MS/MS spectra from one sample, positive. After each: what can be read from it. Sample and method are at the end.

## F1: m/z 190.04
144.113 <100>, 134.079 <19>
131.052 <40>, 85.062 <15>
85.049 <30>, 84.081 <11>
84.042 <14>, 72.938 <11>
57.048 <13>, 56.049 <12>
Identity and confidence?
Likely inorganic or metal-containing ion. This scan alone may not settle the call. Estimated probability 0.78. tR 84 s.

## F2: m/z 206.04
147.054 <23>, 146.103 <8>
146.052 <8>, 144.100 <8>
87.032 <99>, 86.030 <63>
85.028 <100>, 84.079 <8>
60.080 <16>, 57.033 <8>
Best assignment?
Likely inorganic or metal-containing ion. This scan alone may not settle the call. Estimated probability 0.78. tR 84 s.

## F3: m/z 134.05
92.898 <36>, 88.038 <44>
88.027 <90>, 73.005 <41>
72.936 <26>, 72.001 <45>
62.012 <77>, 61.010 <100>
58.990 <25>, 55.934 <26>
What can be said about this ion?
Likely inorganic or metal-containing ion. This scan alone may not settle the call. Estimated probability 0.78. The spectrum may be mixed. tR 84 s.

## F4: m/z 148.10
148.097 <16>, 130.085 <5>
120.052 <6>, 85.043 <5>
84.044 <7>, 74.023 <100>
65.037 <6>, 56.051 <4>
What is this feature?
Likely inorganic or metal-containing ion. This scan alone may not settle the call. Estimated probability 0.78. tR 84 s.

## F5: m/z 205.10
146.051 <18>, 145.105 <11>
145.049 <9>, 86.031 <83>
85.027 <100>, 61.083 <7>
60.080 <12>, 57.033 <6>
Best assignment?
Likely inorganic or metal-containing ion. This scan alone may not settle the call. Estimated probability 0.78. The spectrum may be mixed. tR 85 s.

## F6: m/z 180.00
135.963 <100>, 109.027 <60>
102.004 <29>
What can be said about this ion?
Likely inorganic or metal-containing ion. This scan alone may not settle the call. Estimated probability 0.78. tR 87 s.

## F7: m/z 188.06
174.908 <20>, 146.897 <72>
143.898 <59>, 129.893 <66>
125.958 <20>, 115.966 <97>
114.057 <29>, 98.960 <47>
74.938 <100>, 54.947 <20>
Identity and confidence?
Likely inorganic or metal-containing ion. Estimated probability 0.80. tR 98 s.

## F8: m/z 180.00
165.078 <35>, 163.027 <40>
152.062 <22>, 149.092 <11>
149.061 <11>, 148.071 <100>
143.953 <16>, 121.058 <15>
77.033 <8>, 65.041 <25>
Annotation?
Likely inorganic or metal-containing ion. This scan alone may not settle the call. Estimated probability 0.78. tR 104 s.

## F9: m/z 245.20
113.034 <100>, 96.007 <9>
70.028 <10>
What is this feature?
Likely inorganic or metal-containing ion. This scan alone may not settle the call. Estimated probability 0.78. tR 104 s.

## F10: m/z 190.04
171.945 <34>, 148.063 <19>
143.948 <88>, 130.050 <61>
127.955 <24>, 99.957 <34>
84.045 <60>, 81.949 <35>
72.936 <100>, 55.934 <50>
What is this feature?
Likely inorganic or metal-containing ion. This scan alone may not settle the call. Estimated probability 0.78. tR 107 s.

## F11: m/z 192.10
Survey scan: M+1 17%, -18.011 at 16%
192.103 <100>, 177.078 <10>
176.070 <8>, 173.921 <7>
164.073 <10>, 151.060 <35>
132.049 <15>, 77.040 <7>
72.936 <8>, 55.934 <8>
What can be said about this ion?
Likely inorganic or metal-containing ion. This scan alone may not settle the call. Estimated probability 0.78. tR 108 s.

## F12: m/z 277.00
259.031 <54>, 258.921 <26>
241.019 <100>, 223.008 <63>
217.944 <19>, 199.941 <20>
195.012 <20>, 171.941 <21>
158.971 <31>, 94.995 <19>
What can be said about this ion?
Likely inorganic or metal-containing ion. This scan alone may not settle the call. Estimated probability 0.78. tR 109 s.

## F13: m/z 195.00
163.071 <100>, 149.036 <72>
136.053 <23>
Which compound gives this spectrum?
Likely inorganic or metal-containing ion. This scan alone may not settle the call. Estimated probability 0.78. tR 111 s.

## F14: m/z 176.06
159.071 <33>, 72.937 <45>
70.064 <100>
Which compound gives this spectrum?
Likely inorganic or metal-containing ion. This scan alone may not settle the call. Estimated probability 0.78. tR 112 s.

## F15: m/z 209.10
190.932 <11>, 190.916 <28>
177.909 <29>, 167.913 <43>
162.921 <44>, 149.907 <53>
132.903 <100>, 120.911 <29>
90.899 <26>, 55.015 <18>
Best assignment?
Likely inorganic or metal-containing ion. This scan alone may not settle the call. Estimated probability 0.78. tR 116 s.

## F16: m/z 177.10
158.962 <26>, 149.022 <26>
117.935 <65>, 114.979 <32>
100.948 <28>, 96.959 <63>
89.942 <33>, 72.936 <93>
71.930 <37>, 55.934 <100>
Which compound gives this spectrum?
Likely inorganic or metal-containing ion. Estimated probability 0.80. The spectrum may be mixed. tR 118 s.

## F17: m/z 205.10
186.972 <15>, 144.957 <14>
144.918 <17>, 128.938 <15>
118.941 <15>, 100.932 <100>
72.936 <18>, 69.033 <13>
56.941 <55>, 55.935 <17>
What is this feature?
Likely inorganic or metal-containing ion. Estimated probability 0.80. tR 128 s.

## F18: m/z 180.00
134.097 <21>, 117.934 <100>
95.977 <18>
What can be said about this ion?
Likely inorganic or metal-containing ion. This scan alone may not settle the call. Estimated probability 0.78. tR 130 s.

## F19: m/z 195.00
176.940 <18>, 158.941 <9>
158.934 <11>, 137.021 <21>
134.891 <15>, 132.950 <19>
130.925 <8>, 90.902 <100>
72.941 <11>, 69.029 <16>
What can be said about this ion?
Likely inorganic or metal-containing ion. Estimated probability 0.80. tR 130 s.

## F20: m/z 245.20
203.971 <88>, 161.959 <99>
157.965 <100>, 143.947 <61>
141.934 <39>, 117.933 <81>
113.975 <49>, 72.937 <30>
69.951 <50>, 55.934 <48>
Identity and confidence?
Likely inorganic or metal-containing ion. Estimated probability 0.80. tR 131 s.

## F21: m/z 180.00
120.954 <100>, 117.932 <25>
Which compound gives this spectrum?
Likely inorganic or metal-containing ion. This scan alone may not settle the call. Estimated probability 0.78. tR 133 s.

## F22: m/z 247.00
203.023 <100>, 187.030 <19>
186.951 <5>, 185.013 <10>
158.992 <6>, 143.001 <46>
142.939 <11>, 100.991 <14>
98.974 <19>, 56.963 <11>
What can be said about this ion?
Likely inorganic or metal-containing ion. This scan alone may not settle the call. Estimated probability 0.78. tR 133 s.

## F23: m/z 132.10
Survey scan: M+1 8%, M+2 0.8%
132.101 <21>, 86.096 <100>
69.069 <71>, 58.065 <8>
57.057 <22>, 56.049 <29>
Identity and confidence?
No confident formula. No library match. tR 134 s.

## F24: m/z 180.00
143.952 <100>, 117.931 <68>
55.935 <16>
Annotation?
Likely inorganic or metal-containing ion. Estimated probability 0.80. tR 135 s.

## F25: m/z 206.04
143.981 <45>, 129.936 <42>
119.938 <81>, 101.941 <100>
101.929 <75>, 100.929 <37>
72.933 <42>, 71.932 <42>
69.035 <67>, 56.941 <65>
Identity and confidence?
Likely inorganic or metal-containing ion. This scan alone may not settle the call. Estimated probability 0.78. tR 136 s.

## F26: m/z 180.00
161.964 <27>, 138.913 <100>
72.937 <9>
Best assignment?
Likely inorganic or metal-containing ion. This scan alone may not settle the call. Estimated probability 0.78. tR 137 s.

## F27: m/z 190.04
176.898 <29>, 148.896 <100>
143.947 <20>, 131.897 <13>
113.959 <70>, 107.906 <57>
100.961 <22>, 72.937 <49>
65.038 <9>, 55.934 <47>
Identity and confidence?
Likely inorganic or metal-containing ion. This scan alone may not settle the call. Estimated probability 0.78. tR 138 s.

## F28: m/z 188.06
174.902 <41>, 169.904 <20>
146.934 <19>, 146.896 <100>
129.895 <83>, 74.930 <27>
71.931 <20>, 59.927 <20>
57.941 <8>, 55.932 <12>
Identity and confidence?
Likely inorganic or metal-containing ion. Estimated probability 0.80. tR 141 s.

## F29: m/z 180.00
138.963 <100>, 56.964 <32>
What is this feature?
Likely inorganic or metal-containing ion. This scan alone may not settle the call. Estimated probability 0.78. tR 142 s.

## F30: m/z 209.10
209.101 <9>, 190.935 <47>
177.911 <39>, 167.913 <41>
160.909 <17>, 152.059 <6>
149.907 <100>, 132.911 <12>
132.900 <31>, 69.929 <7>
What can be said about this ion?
Likely inorganic or metal-containing ion. Estimated probability 0.80. tR 142 s.

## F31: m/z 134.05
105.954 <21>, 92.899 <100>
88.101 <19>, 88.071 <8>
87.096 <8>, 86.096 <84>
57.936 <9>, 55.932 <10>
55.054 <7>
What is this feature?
Likely inorganic or metal-containing ion. This scan alone may not settle the call. Estimated probability 0.78. tR 148 s.

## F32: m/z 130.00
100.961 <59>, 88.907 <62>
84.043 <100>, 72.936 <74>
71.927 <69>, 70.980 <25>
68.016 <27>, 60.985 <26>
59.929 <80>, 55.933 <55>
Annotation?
Likely inorganic or metal-containing ion. Estimated probability 0.80. tR 149 s.

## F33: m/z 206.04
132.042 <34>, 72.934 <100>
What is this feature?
Likely inorganic or metal-containing ion. This scan alone may not settle the call. Estimated probability 0.78. tR 153 s.

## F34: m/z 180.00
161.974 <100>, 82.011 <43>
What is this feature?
Likely inorganic or metal-containing ion. This scan alone may not settle the call. Estimated probability 0.78. tR 154 s.

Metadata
Species: Mus musculus
MS platform: ABI Sciex 5600 TripleTOF
This injection: material: serum; genotype: wild type; treatment: untreated control; chromatography: Reversed phase; ACQUITY UPLC BEH C18 (100 x 2.1mm,1.7um)
Data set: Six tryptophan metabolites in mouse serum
